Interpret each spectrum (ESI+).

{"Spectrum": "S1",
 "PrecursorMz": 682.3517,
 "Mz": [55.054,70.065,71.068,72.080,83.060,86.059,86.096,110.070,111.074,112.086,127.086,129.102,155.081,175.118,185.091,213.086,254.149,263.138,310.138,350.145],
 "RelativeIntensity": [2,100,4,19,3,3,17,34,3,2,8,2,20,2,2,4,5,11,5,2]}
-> Low-mass fragments fit 155.081 C7H11N2O2+, 127.086 C6H11N2O+, 110.070 C5H8N3+, 86.096 C5H12N+, 72.080 C4H10N+, 70.065 C4H8N+. Candidate ion formulas, none certain: C33H52N3O12+ 0.18. Retention 12.1 min.

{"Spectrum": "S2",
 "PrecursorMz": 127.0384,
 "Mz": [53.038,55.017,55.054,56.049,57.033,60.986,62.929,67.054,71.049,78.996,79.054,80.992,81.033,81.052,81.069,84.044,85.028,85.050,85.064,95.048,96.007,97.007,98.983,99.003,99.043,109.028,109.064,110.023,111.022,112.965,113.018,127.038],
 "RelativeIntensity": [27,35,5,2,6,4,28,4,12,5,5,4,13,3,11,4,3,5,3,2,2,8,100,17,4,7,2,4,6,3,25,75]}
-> The ion is C6H7O3+. Some main peaks are unassigned, so the spectrum may be mixed. Retention 12.0 min.

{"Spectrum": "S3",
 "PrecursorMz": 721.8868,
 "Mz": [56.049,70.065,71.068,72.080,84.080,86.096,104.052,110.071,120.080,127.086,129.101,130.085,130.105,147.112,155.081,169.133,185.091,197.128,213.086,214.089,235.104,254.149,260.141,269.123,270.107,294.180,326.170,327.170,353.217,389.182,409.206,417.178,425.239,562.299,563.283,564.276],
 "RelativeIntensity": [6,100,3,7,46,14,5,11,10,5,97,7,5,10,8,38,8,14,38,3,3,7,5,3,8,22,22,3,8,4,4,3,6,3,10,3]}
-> Low-mass fragments fit 169.133 C9H17N2O+, 155.081 C7H11N2O2+, 147.112 C6H15N2O2+, 130.085 C6H12NO2+, 129.101 C6H13N2O+, 120.080 C8H10N+, 110.071 C5H8N3+, 86.096 C5H12N+, 84.080 C5H10N+, 72.080 C4H10N+, 70.065 C4H8N+, 56.049 C3H6N+. Retention 12.1 min.

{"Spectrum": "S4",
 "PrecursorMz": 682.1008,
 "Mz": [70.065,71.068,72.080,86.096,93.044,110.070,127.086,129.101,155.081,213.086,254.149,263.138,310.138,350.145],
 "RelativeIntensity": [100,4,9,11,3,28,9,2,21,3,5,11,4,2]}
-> Low-mass fragments fit 155.081 C7H11N2O2+, 127.086 C6H11N2O+, 110.070 C5H8N3+, 86.096 C5H12N+, 72.080 C4H10N+, 70.065 C4H8N+. Retention 12.0 min.

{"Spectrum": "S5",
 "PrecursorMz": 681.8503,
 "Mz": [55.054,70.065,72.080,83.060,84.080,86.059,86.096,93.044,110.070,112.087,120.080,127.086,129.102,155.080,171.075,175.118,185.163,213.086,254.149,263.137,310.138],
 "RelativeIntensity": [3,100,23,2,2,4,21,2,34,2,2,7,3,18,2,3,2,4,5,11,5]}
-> Low-mass fragments fit 155.080 C7H11N2O2+, 127.086 C6H11N2O+, 110.070 C5H8N3+, 86.096 C5H12N+, 72.080 C4H10N+, 70.065 C4H8N+. Retention 12.1 min.

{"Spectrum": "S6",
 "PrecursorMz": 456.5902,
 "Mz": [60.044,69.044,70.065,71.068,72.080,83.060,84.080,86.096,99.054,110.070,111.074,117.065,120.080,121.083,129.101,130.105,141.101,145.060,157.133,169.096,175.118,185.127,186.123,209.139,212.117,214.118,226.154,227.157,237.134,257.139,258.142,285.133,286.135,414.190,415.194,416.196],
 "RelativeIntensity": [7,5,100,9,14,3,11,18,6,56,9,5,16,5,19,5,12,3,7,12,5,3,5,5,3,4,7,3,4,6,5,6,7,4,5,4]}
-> Low-mass fragments fit 169.096 C8H13N2O2+, 157.133 C8H17N2O+, 141.101 C7H13N2O+, 129.101 C6H13N2O+, 120.080 C8H10N+, 110.070 C5H8N3+, 99.054 C4H7N2O+, 86.096 C5H12N+, 84.080 C5H10N+, 72.080 C4H10N+, 70.065 C4H8N+, 69.044 C3H5N2+, 60.044 C2H6NO+. Retention 12.0 min.

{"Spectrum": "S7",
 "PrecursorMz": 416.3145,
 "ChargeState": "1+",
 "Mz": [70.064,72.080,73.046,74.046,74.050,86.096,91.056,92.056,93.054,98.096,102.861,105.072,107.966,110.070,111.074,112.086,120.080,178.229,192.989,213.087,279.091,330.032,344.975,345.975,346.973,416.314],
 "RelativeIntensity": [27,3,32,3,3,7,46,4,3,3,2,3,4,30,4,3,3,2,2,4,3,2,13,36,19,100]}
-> Low-mass fragments fit 120.080 C8H10N+, 112.086 C5H10N3+, 110.070 C5H8N3+, 98.096 C6H12N+, 93.054 C3H9O3+, 86.096 C5H12N+, 72.080 C4H10N+, 70.064 C4H8N+. Retention 12.1 min.

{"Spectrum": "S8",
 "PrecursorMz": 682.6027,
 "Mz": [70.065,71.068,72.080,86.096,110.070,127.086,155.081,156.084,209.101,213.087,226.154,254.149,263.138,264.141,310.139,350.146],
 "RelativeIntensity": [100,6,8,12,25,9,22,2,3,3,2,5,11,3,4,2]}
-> Low-mass fragments fit 155.081 C7H11N2O2+, 127.086 C6H11N2O+, 110.070 C5H8N3+, 86.096 C5H12N+, 72.080 C4H10N+, 70.065 C4H8N+. Retention 12.0 min.

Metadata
Species: Homo sapiens
MS platform: Orbitrap Fusion Lumos
Preparation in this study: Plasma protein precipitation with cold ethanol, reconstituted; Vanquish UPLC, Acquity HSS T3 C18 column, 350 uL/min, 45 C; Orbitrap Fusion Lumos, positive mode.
This injection: group: suite 3 material B; material: plasma (NIST RM 8231 suite); extract: cold ethanol protein precipitation; method: C18 HSS T3, positive mode
Title: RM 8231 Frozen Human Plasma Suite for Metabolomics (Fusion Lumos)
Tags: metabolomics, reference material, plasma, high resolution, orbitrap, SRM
